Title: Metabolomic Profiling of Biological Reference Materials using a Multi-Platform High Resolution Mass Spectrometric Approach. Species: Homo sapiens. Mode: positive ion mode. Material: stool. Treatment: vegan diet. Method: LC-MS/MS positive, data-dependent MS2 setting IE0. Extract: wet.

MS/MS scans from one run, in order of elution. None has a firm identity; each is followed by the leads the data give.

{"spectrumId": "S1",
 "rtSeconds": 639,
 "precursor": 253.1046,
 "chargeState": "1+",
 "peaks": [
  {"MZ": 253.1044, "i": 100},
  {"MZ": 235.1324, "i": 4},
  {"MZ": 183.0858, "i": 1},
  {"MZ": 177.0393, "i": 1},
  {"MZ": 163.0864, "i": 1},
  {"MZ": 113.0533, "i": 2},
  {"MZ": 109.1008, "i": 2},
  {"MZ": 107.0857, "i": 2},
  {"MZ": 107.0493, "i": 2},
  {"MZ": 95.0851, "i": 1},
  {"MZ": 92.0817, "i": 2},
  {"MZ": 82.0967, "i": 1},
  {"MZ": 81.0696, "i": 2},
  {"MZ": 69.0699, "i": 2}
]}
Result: Ion formula probably C11H18NaO5+. This ion alone may not settle the call.

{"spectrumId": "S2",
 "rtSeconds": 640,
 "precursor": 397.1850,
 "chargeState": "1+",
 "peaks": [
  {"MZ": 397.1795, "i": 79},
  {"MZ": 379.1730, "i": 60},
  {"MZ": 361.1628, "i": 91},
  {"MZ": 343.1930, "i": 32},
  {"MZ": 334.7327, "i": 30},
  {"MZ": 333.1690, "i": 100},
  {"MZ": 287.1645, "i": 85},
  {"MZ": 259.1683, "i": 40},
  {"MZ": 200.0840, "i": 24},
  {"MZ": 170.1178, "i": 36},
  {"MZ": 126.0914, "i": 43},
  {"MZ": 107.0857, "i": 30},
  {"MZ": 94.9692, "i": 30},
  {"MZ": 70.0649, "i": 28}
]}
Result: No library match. No formula scored well. Mass differences fit CH2O2 + H2O to 333.1690. Small ions: 170.1178 C9H16NO2+, 126.0914 C7H12NO+, 107.0857 C8H11+, 70.0649 C4H8N+.

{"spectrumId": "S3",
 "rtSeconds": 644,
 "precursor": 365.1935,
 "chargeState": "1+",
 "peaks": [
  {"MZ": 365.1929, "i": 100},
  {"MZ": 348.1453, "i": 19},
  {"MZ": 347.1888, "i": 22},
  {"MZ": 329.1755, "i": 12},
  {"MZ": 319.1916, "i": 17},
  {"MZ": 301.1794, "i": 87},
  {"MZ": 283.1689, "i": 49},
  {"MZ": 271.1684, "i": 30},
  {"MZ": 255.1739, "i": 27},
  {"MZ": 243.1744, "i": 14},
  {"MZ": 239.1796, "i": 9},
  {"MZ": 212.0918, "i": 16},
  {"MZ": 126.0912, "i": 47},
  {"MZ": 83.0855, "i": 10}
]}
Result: Ion formula probably C18H30NaO6+. This ion alone may not settle the call.
